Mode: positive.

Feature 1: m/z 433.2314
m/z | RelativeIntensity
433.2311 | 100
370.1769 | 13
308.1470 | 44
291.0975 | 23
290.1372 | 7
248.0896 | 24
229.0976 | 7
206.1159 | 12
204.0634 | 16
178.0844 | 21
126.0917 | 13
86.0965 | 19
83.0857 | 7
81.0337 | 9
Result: Ion C21H34N2NaO6+, likely [M+Na]+ of C21H34N2O6; structure open. This scan alone may not settle the call. Confidence 0.70. RT = 207 s.
Peaks:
433.2311: C21H34N2NaO6+ precursor
308.1470: C14H23NNaO5+ loss of C7H11NO
290.1372: C14H21NNaO4+ loss of C7H13NO2
248.0896: C11H15NNaO4+ loss of C10H19NO2
229.0976: C13H13N2O2+
206.1159: C10H17NNaO2+
204.0634: C9H11NNaO3+
178.0844: C8H13NNaO2+
126.0917: C7H12NO+
86.0965: C5H12N+
83.0857: C6H11+
81.0337: C5H5O+

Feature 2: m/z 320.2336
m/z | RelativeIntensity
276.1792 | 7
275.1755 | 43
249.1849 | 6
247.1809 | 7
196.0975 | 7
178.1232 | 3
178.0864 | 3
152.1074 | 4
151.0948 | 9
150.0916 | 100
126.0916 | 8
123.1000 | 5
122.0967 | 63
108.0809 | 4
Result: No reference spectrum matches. Ranked ion formulas (unconfirmed): C18H30N3O2+ (77% of fragment height). Precursor loses C2H7N to 275.1755. Low-mass fragments fit 150.0916 C9H12NO+, 126.0916 C7H12NO+, 122.0967 C8H12N+. RT = 233 s

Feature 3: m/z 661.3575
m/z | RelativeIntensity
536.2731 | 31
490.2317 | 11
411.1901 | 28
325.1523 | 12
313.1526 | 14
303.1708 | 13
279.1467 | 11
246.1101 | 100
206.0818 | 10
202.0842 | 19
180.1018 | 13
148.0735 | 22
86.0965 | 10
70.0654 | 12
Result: Ion C35H50N4NaO7+, likely [M+Na]+ of C35H50N4O7; structure open. Confidence 0.74. RT = 208 s.
Peaks:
536.2731: C28H39N3NaO6+ loss of C7H11NO
490.2317: C26H33N3NaO5+ loss of C9H17NO2
411.1901: C21H28N2NaO5+
325.1523: C17H22N2NaO3+
313.1526: C16H22N2NaO3+
303.1708: C17H23N2O3+
279.1467: C16H20N2NaO+
246.1101: C12H17NNaO3+
206.0818: C11H12NO3+
202.0842: C10H13NNaO2+
180.1018: C10H14NO2+
148.0735: C7H11NNaO+
86.0965: C5H12N+
70.0654: C4H8N+

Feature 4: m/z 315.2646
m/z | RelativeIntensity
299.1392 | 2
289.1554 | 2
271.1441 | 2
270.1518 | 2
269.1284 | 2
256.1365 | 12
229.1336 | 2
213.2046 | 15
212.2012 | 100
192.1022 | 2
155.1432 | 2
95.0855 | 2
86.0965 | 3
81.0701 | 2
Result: Tentatively 2-[3-(decanoylamino)propyl-dimethylazaniumyl]acetate, CCCCCCCCCC(=O)NCCC[N+](C)(C)CC(=O)[O-] (C17H34N2O3, [M+H]+). This scan alone may not settle the call. Confidence 0.64. RT = 224 s.
Structure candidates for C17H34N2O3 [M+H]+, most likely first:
2-[3-(decanoylamino)propyl-dimethylazaniumyl]acetate, CCCCCCCCCC(=O)NCCC[N+](C)(C)CC(=O)[O-] 0.64
none of these 0.36
Peaks:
212.2012: C13H26NO+ loss of C4H9NO2

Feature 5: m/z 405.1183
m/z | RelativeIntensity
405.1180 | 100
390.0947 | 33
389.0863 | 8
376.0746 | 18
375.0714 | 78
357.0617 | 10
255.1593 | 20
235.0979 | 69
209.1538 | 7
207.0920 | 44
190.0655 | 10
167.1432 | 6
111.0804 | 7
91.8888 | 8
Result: Ion C20H21O9+, likely [M+H]+ of C20H20O9; structure open. RT = 224 s

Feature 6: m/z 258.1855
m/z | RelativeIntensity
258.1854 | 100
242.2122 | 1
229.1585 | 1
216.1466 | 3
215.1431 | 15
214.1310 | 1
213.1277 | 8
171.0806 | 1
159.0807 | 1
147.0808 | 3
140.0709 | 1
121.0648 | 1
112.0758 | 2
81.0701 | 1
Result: Tentatively 3-Methoxymorphinan, COc1ccc2c(c1)C13CCCCC1C(C2)NCC3 (C17H23NO, [M+H]+). Confidence 0.51. RT = 196 s.
Structure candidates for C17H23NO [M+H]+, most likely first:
3-Methoxymorphinan, COc1ccc2c(c1)C13CCCCC1C(C2)NCC3 0.51
COc1ccc2c(c1)C13CCCCC1(CCN3)CC2 0.05
Cc1cc(O)cc2c1CC1NCCC23CCCCC13 0.04
Cc1c(O)ccc2c1CC1NCCC23CCCCC13 0.03
none of these 0.37
Peaks:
258.1854: C17H24NO+ precursor
229.1585: C16H21O+ loss of CH3N
215.1431: C15H19O+ loss of C2H5N
213.1277: C15H17O+ loss of C2H7N
171.0806: C12H11O+ loss of C5H13N
159.0807: C11H11O+ loss of C6H13N
147.0808: C10H11O+ loss of C7H13N
121.0648: C8H9O+ loss of C9H15N
112.0758: C6H10NO+ loss of C11H14

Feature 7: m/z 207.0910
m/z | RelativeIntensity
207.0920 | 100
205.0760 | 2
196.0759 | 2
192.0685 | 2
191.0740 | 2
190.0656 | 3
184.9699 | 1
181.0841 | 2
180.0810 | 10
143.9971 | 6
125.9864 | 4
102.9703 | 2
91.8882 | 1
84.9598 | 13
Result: Ion formula C14H11N2+; adduct and structure open. Possibly formed in the source. RT = 234 s

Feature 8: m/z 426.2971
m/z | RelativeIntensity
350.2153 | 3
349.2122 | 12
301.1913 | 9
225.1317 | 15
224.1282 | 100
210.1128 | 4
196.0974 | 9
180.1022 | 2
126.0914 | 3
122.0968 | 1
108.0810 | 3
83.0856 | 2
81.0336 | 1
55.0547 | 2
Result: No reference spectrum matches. Ranked ion formulas (unconfirmed): C22H40N3O5+ (84% of fragment height). RT = 215 s

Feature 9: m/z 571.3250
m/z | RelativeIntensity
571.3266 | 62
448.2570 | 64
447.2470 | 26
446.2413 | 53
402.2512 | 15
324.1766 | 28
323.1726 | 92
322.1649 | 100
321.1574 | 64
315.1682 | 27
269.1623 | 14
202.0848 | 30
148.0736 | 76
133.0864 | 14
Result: Best ion formula, uncertain: C32H44N4NaO4+. Confidence 0.66. RT = 221 s.
Peaks:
571.3266: C32H44N4NaO4+ precursor
448.2570: C25H35N3NaO3+ loss of C7H9NO
446.2413: C25H33N3NaO3+ loss of C7H11NO
402.2512: C24H33N3NaO+ loss of C8H11NO3
321.1574: C18H22N2NaO2+
315.1682: C16H24N2NaO3+
269.1623: C15H22N2NaO+
202.0848: C10H13NNaO2+
148.0736: C7H11NNaO+

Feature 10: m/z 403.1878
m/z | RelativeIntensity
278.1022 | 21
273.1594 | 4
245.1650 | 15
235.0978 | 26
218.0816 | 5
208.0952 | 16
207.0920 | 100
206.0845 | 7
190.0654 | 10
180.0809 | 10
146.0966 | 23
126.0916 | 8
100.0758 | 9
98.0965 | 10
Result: Tentatively CCCc1nc(C)c(C(=O)O)n1Cc1ccc(-c2ccccc2-c2nn[nH]n2)cc1 or a related isomer (C22H22N6O2, [M+H]+). Confidence 0.50. RT = 210 s.
Peaks:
235.0978: C14H11N4+ loss of C8H12N2O2
207.0920: C14H11N2+ loss of C8H12N4O2
190.0654: C14H8N+
180.0809: C13H10N+
146.0966: C10H12N+
126.0916: C7H12NO+
100.0758: C5H10NO+
98.0965: C6H12N+

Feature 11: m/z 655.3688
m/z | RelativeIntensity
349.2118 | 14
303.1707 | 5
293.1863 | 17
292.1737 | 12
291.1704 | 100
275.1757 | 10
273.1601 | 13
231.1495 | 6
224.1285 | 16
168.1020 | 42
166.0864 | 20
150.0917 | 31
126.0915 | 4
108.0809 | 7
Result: Ion C35H51N4O8+, likely [M+H]+ of C35H50N4O8; structure open. Class: Tetrapyrroles and derivatives. Confidence 0.86. RT = 235 s.
Peaks:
349.2118: C19H29N2O4+
303.1707: C17H23N2O3+
293.1863: C16H25N2O3+
291.1704: C16H23N2O3+
275.1757: C16H23N2O2+
273.1601: C16H21N2O2+
231.1495: C14H19N2O+
224.1285: C12H18NO3+
168.1020: C9H14NO2+
166.0864: C9H12NO2+
150.0917: C9H12NO+
108.0809: C7H10N+

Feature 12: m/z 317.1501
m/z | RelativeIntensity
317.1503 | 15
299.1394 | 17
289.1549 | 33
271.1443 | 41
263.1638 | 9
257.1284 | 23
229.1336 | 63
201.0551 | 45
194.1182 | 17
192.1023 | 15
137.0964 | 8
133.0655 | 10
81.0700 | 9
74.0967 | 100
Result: Ion C17H21N2O4+, likely [M+H]+ of C17H20N2O4; structure open. This scan alone may not settle the call. Confidence 0.78. RT = 227 s.
Peaks:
317.1503: C17H21N2O4+ precursor
299.1394: C17H19N2O3+ loss of H2O
289.1549: C16H21N2O3+ loss of CO
271.1443: C16H19N2O2+ loss of CH2O2
257.1284: C15H17N2O2+ loss of C2H4O2
229.1336: C14H17N2O+ loss of C3H4O3
201.0551: C12H9O3+ loss of C5H12N2O
194.1182: C11H16NO2+ loss of C6H5NO2
192.1023: C11H14NO2+ loss of C6H7NO2
137.0964: C9H13O+ loss of C8H8N2O3
133.0655: C9H9O+ loss of C8H12N2O3
81.0700: C6H9+
74.0967: C4H12N+

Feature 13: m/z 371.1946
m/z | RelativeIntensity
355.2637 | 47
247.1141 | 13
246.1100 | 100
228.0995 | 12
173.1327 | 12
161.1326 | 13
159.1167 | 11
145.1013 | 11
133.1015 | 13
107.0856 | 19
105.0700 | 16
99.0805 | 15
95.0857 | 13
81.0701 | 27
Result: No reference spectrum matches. Formula: undetermined. Low-mass fragments fit 173.1327 C13H17+, 161.1326 C12H17+, 159.1167 C12H15+, 145.1013 C11H13+, 133.1015 C10H13+, 107.0856 C8H11+, 105.0700 C8H9+, 99.0805 C6H11O+, 95.0857 C7H11+, 81.0701 C6H9+. RT = 228 s

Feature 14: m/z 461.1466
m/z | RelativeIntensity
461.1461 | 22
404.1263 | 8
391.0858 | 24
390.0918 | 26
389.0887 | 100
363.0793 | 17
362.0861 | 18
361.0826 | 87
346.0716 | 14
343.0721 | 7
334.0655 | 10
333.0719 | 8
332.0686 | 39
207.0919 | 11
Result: Best ion formula, uncertain: C22H23ClN6NaO2+. Confidence 0.62. RT = 217 s.
Peaks:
461.1461: C22H23ClN6NaO2+ precursor
404.1263: C20H20ClN5NaO+ loss of C2H3NO
389.0887: C18H15ClN6NaO+ loss of C4H8O
361.0826: C18H15ClN4NaO+ loss of C4H8N2O
346.0716: C18H14ClN3NaO+ loss of C4H9N3O
343.0721: C18H13ClN4Na+ loss of C4H10N2O2
332.0686: C16H12ClN5Na+ loss of C6H11NO2

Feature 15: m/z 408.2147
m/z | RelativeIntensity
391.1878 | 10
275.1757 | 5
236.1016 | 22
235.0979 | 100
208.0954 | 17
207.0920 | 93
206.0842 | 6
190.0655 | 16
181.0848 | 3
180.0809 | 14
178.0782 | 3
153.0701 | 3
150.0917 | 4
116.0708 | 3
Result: Ion C21H26N7O2+, likely [M+NH4]+ of C21H22N6O2; structure open. Confidence 0.84. RT = 224 s.
Peaks:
391.1878: C21H23N6O2+ loss of NH3
275.1757: C16H23N2O2+ loss of C5H3N5
235.0979: C14H11N4+ loss of C7H15N3O2
207.0920: C14H11N2+
190.0655: C14H8N+
180.0809: C13H10N+

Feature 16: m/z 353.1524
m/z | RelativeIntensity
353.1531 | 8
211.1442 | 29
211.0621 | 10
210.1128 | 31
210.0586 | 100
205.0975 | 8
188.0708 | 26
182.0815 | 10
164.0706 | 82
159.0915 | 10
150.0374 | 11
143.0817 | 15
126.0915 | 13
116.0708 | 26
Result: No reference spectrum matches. Ranked ion formulas (unconfirmed): C17H25N2O4S+ (90% of fragment height). Top candidate: [M+H]+ of C17H24N2O4S. If C17H25N2O4S+: main product ions: 211.1442 C11H19N2O2+, 210.1128 C11H16NO3+, 210.0586 C10H12NO2S+, 205.0975 C11H13N2O2+, 188.0708 C11H10NO2+, 182.0815 C9H12NO3+, 164.0706 C9H10NO2+, 159.0915 C10H11N2+, 150.0374 C8H8NS+, 143.0817 C6H11N2O2+, 126.0915 C7H12NO+, 116.0708 C5H10NO2+. RT = 210 s

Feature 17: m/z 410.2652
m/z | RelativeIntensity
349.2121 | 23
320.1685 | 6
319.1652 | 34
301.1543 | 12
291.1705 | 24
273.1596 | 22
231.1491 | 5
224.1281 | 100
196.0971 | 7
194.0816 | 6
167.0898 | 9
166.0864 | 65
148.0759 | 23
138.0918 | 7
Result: Best ion formula, uncertain: C21H36N3O5+. Confidence 0.59. RT = 217 s.
Peaks:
349.2121: C19H29N2O4+ loss of C2H7NO
291.1705: C16H23N2O3+ loss of C5H13NO2
231.1491: C14H19N2O+ loss of C7H17NO4
224.1281: C12H18NO3+ loss of C9H18N2O2
196.0971: C10H14NO3+
194.0816: C10H12NO3+
166.0864: C9H12NO2+
148.0759: C9H10NO+
138.0918: C8H12NO+

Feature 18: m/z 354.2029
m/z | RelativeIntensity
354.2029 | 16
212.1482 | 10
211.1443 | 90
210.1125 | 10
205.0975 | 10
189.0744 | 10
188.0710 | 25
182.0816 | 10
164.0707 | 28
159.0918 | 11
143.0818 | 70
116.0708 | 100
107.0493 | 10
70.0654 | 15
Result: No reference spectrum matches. Ranked ion formulas (unconfirmed): C17H28N3O5+ (90% of fragment height). Low-mass fragments fit 159.0918 C10H11N2+, 143.0818 C6H11N2O2+, 116.0708 C5H10NO2+, 107.0493 C7H7O+, 70.0654 C4H8N+. Often a marker: 70.0654 (proline immonium); isomers are possible. RT = 207 s

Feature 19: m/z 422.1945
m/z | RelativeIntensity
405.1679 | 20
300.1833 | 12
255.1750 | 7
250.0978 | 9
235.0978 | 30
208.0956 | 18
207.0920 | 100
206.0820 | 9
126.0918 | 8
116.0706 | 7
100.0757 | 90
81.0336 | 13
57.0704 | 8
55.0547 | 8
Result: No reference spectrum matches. Formula: undetermined. Precursor loses NH3 to 405.1679. Low-mass fragments fit 126.0918 C7H12NO+, 116.0706 C5H10NO2+, 100.0757 C5H10NO+, 81.0336 C5H5O+, 57.0704 C4H9+, 55.0547 C4H7+. RT = 211 s

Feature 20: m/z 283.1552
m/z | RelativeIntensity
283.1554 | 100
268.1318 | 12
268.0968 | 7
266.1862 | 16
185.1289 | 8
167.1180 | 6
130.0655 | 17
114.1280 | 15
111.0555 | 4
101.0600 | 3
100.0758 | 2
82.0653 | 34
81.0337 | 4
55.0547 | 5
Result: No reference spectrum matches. Formula: undetermined. Low-mass fragments fit 167.1180 C9H15N2O+, 130.0655 C9H8N+, 114.1280 C7H16N+, 111.0555 C5H7N2O+, 101.0600 C5H9O2+, 100.0758 C5H10NO+, 82.0653 C5H8N+, 81.0337 C5H5O+, 55.0547 C4H7+. Often a marker: 130.0655 (indole methylene); isomers are possible. RT = 166 s

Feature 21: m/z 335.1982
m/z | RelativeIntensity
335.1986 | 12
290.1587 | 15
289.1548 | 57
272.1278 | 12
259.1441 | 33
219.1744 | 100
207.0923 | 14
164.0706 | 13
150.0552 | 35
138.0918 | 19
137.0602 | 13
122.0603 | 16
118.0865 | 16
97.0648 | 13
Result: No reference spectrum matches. Formula: undetermined. Low-mass fragments fit 138.0918 C8H12NO+, 137.0602 C8H9O2+, 122.0603 C7H8NO+, 118.0865 C5H12NO2+, 97.0648 C6H9O+. RT = 227 s

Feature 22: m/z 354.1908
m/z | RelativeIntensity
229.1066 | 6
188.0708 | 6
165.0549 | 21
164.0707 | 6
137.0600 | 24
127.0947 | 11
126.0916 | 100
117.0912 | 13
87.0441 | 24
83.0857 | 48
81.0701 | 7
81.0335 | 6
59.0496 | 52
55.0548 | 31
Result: Best ion formula, uncertain: C18H28NO6+. Confidence 0.61. RT = 218 s.
Peaks:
229.1066: C11H17O5+ loss of C7H11NO
188.0708: C11H10NO2+ loss of C7H18O4
165.0549: C9H9O3+ loss of C9H19NO3
164.0707: C9H10NO2+ loss of C9H18O4
137.0600: C8H9O2+
126.0916: C7H12NO+
117.0912: C6H13O2+
87.0441: C4H7O2+
83.0857: C6H11+
81.0701: C6H9+
81.0335: C5H5O+
59.0496: C3H7O+
55.0548: C4H7+

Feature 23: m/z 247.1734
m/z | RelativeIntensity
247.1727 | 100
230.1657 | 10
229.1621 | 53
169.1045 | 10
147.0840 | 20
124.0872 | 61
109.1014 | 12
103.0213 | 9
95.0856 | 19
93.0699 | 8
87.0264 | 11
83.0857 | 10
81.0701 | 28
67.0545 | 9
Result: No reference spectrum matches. Formula: undetermined. Precursor loses H2O to 229.1621. Low-mass fragments fit 83.0857 C6H11+. RT = 240 s

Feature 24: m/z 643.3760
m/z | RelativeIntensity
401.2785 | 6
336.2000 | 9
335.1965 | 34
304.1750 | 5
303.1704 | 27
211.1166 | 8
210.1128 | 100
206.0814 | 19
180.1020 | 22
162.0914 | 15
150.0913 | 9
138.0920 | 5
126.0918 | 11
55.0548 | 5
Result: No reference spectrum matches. Formula: undetermined. Low-mass fragments fit 150.0913 C9H12NO+, 138.0920 C8H12NO+, 126.0918 C7H12NO+. RT = 233 s

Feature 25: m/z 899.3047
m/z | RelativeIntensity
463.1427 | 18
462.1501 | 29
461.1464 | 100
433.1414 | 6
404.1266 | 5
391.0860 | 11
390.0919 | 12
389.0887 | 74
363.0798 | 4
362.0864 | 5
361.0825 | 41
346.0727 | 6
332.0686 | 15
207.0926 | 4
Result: Tentatively CC(O)CCc1nc(Cl)c(CO)n1Cc1ccc(-c2ccccc2-c2nn[nH]n2)cc1 or a related isomer (C22H23ClN6O2, [2M+Na]+). Another ion of the same compound would help confirm this. Confidence 0.52. RT = 220 s

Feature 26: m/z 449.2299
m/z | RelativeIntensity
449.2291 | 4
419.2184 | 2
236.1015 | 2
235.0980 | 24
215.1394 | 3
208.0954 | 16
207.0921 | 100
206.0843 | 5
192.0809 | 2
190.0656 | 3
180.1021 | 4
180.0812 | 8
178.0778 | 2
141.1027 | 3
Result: Ion C24H29N6O3+, likely [M+H]+ of C24H28N6O3; structure open. Confidence 0.75. RT = 224 s.
Peaks:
449.2291: C24H29N6O3+ precursor
235.0980: C14H11N4+
207.0921: C14H11N2+
180.1021: C10H14NO2+
180.0812: C13H10N+

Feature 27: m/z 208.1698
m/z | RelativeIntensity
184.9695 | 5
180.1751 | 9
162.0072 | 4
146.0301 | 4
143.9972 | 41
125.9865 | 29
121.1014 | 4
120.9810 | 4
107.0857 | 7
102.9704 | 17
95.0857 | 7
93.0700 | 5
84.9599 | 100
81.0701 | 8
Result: Best ion formula, uncertain: C13H22NO+. Much of the strong signal is not assigned to this ion. RT = 232 s

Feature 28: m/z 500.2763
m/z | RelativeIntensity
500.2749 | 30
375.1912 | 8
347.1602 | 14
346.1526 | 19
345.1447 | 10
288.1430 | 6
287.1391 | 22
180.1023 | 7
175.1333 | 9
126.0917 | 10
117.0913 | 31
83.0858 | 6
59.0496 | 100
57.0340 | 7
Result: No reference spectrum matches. Formula: undetermined. Low-mass fragments fit 126.0917 C7H12NO+, 117.0913 C6H13O2+, 83.0858 C6H11+, 59.0496 C3H7O+, 57.0340 C3H5O+. RT = 240 s

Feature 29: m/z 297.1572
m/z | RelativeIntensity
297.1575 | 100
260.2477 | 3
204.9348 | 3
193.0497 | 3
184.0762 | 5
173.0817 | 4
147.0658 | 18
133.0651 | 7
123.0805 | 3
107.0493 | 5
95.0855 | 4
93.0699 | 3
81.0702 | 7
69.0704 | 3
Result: Best ion formula, uncertain: C16H22N2NaO2+. Another ion of the same compound would help confirm this. Confidence 0.89. RT = 234 s.
Peaks:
297.1575: C16H22N2NaO2+ precursor
184.0762: C12H10NO+ loss of C4H12NNaO
173.0817: C9H12NNaO+•
133.0651: C9H9O+ loss of C7H13N2NaO
123.0805: C8H11O+ loss of C8H11N2NaO
107.0493: C7H7O+ loss of C9H15N2NaO
95.0855: C7H11+
93.0699: C7H9+
81.0702: C6H9+
69.0704: C5H9+

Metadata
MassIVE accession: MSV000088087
